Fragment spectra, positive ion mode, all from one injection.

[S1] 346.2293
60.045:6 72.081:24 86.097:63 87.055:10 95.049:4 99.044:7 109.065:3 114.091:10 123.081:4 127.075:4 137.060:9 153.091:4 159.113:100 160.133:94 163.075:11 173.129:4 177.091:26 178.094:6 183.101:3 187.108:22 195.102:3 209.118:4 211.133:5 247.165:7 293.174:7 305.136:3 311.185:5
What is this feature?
By mass alone: 87.055 C3H7N2O+, 86.097 C5H12N+, 72.081 C4H10N+, 60.045 C2H6NO+. Observed at 163 s.

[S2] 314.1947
71.050:57[C4H7O+] 81.070:49[C6H9+] 85.065:41[C5H9O+] 93.070:53[C7H9+] 95.049:42[C6H7O+] 95.086:80[C7H11+] 97.065:51[C6H9O+] 99.044:71[C5H7O2+] 105.070:38[C8H9+] 107.086:51[C8H11+] 109.065:69[C7H9O+] 111.081:49[C7H11O+] 113.060:34[C6H9O2+] 119.086:36[C9H11+ (loss of C7H17NO5)] 123.080:47 125.060:100[C7H9O2+ (loss of C9H19NO3)] 125.096:54 127.075:42[C7H11O2+ (loss of C9H17NO3)] 127.112:55[C8H15O+ (loss of C8H13NO4)] 135.080:51[C9H11O+ (loss of C7H17NO4)] 139.075:35[C8H11O2+ (loss of C8H17NO3)] 149.096:53[C10H13O+ (loss of C6H15NO4)] 151.039:77[C8H7O3+ (loss of C8H21NO2)] 151.076:55[C9H11O2+ (loss of C7H17NO3)] 151.112:38[C10H15O+ (loss of C6H13NO4)] 155.107:34[C9H15O2+ (loss of C7H13NO3)] 163.112:40[C11H15O+ (loss of C5H13NO4)] 167.107:41[C10H15O2+ (loss of C6H13NO3)] 183.101:45[C10H15O3+ (loss of C6H13NO2)] 191.106:48 251.128:39[C14H19O4+ (loss of C2H9NO)] 261.148:68[C16H21O3+ (loss of 2 H2O + NH3)] 269.138:44[C14H21O5+ (loss of C2H7N)] 277.179:48 279.159:52[C16H23O4+ (loss of H2O + NH3)] 314.197:72[C16H28NO5+ precursor]
What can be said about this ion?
Ion C16H28NO5+, likely [M+NH4]+ of C16H24O5; structure open. Estimated probability 0.81. Observed at 163 s.

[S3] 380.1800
150.066:4[C7H8N3O+] 181.050:5[C9H9O4+ (loss of C9H17N3O2)] 207.065:5[C11H11O4+ (loss of C7H15N3O2)] 225.110:4 248.139:100[C13H18N3O2+ (*n1ccc2ncc(CC(=O)CCCCC)n2c1=O)] 249.143:4
Which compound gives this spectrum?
Likely CCCCCC(=O)Cc1cnc2ccn(C3OC(CO)C(O)C3O)c(=O)n12 (C18H25N3O6, [M+H]+). Estimated probability 0.73. Observed at 163 s.
Ranked candidates for C18H25N3O6 [M+H]+: 73% CCCCCC(=O)Cc1cnc2ccn(C3OC(CO)C(O)C3O)c(=O)n12; 27% other

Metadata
Source: Homo sapiens
MS platform: Q Exactive
Sample metadata: material: vagina; clinical group: healthy; method: C18 positive ESI, Q Exactive; extract: ethanol-water (9:1)
Title: Amerindians UrbanizationGradient
Keywords: feces, urine, skin, urban
